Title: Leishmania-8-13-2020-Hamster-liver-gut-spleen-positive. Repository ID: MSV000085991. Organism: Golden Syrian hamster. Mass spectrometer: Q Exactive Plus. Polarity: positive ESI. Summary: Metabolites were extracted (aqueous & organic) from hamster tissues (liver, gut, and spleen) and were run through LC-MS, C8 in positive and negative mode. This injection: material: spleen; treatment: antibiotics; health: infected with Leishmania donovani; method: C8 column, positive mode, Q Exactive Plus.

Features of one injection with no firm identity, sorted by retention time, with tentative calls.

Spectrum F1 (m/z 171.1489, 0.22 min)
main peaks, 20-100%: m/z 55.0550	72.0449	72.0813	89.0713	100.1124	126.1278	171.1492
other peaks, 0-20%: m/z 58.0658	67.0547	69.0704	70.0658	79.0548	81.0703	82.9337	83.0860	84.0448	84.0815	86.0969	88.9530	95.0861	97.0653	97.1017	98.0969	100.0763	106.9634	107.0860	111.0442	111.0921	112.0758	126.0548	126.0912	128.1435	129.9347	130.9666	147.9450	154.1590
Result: Losses from the precursor: CH3NO to 126.1278. Assigned ions: 126.1278 C8H16N+, 100.1124 C6H14N+. C9H19N2O+; most likely C9H18N2O as [M+H]+. No structure assigned.

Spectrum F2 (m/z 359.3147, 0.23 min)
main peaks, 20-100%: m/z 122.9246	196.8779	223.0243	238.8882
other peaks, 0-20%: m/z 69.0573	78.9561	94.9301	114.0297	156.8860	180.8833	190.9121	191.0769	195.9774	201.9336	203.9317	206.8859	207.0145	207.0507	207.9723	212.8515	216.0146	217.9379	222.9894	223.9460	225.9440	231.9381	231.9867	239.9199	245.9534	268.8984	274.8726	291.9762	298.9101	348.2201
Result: Best ion formula, uncertain: C21H43O4+. A better scan would help confirm this. Some main peaks are unassigned, so the spectrum may be mixed.

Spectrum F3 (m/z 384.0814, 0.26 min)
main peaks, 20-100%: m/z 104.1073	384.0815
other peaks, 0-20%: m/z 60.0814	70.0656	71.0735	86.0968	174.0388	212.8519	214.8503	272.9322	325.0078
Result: Low-mass fragments fit 104.1073 C5H14NO+, 86.0968 C5H12N+. Ranked ion formulas (unconfirmed): C14H20NNaO8P+ (80% of fragment height); C21H19ClNO2S+ (76% of fragment height).

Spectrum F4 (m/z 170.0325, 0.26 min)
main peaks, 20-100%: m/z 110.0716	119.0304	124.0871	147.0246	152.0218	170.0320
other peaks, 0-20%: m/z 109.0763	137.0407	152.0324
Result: Losses from the precursor: H2O to 152.0218.

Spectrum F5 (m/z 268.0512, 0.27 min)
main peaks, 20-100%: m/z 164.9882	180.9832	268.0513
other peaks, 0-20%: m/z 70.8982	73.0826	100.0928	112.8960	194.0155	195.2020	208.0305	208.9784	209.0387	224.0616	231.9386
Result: Losses from the precursor: CO2 to 224.0616, C2H4O2 to 208.0305. Likely Ergothioneine, C[N+](C)(C)C(Cc1cnc([S-])[nH]1)C(=O)O (C9H15N3O2S, [M+K]+). Class: Carboxylic acids and derivatives. This ion alone may not settle the call.

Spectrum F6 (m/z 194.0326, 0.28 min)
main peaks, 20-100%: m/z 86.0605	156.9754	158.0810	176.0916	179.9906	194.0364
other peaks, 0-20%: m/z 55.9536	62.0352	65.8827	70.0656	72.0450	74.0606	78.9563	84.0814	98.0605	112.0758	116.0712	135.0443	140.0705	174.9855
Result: Best ion formula, uncertain: C6H9KN3O2+. This ion alone may not settle the call. Some main peaks are unassigned, so the spectrum may be mixed.

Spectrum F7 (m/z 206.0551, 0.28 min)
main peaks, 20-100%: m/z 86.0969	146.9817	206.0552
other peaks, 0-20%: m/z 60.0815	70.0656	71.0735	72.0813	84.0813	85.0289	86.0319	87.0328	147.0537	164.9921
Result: Losses from the precursor: C3H9N to 146.9817. Peaks explained: 146.9817 C2H5NaO4P+, 86.0969 C5H12N+. Likely Phosphocholine, C[N+](C)(C)CCOP(=O)([O-])O (C5H14NO4P, [M+Na]+). Class: Organic phosphoric acids and derivatives.
Chance of each structure for C5H14NO4P [M+Na]+: Phosphocholine, C[N+](C)(C)CCOP(=O)([O-])O (90%); not listed (10%)

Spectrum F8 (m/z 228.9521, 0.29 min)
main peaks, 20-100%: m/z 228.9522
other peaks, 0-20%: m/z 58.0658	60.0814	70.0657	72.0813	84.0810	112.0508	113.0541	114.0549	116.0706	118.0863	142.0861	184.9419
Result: No annotation.
